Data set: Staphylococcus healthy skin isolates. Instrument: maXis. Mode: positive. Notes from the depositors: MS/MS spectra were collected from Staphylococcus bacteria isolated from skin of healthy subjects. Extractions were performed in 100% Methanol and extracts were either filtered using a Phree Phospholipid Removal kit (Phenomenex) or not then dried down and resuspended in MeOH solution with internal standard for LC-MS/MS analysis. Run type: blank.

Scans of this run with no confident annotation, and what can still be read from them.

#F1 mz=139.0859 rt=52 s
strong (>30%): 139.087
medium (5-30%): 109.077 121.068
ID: Ion C7H11N2O+, likely [M+H]+ of C7H10N2O; structure open. A better scan would help confirm this.
Chance of each structure for C7H10N2O [M+H]+: (3,5-dimethylpyridazin-4-yl)methanol, Cc1cnnc(C)c1CO 0.22; (3-amino-5-methyl-4-pyridinyl)methanol, Cc1cncc(N)c1CO 0.03; something else 0.75
Annotated peaks: 139.087 precursor; 109.077 C6H9N2+ (CH2O lost)

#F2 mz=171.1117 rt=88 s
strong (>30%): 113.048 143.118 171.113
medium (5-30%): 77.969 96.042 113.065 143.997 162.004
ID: Tentative composition C8H15N2O2+. A better scan would help confirm this.

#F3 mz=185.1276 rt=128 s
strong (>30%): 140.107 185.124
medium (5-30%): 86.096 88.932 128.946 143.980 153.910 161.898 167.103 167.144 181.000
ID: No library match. Formula: undetermined. Precursor loses CH3NO to 140.107. Small ions: 86.096 C5H12N+.

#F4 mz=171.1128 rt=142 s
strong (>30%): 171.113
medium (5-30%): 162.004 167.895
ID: Tentative composition C8H15N2O2+. Possibly formed in the source.

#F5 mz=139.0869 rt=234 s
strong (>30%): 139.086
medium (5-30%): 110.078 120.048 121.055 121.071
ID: Composition C7H11N2O+; not identified further. A better scan would help confirm this.

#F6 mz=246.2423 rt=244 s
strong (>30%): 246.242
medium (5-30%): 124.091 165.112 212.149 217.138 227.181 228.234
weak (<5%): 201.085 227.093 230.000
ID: Tentative composition C14H32NO2+.

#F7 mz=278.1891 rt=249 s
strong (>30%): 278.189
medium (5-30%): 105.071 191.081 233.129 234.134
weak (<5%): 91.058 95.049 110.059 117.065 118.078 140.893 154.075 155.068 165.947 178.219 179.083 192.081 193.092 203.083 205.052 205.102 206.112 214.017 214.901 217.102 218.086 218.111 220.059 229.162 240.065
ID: Composition C20H24N+; not identified further.

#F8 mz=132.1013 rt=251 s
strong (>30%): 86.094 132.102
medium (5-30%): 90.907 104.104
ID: Composition C6H14NO2+; not identified further.

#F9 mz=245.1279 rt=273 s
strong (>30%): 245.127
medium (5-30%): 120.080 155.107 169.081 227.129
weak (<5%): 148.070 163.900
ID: Tentative composition C14H17N2O2+.

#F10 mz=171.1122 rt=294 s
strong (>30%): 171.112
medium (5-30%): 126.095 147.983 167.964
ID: Tentative composition C8H15N2O2+.

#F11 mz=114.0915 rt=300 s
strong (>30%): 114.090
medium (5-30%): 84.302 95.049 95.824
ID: Tentative composition C6H12NO+. This ion alone may not settle the call.

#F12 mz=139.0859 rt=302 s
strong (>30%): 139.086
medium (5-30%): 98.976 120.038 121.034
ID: Tentative composition C7H11N2O+.

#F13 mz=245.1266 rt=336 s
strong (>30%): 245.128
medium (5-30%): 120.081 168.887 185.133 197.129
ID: Tentative composition C14H17N2O2+.

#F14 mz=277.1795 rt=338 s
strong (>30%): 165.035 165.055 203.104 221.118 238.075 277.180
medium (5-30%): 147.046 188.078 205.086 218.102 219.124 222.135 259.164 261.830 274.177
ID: Tentative composition C17H25O3+.

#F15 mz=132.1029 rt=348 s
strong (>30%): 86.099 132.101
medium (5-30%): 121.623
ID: Tentative composition C6H14NO2+. A better scan would help confirm this.

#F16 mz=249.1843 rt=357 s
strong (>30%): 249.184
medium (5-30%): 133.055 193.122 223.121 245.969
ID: Composition C16H25O2+; not identified further. A better scan would help confirm this.
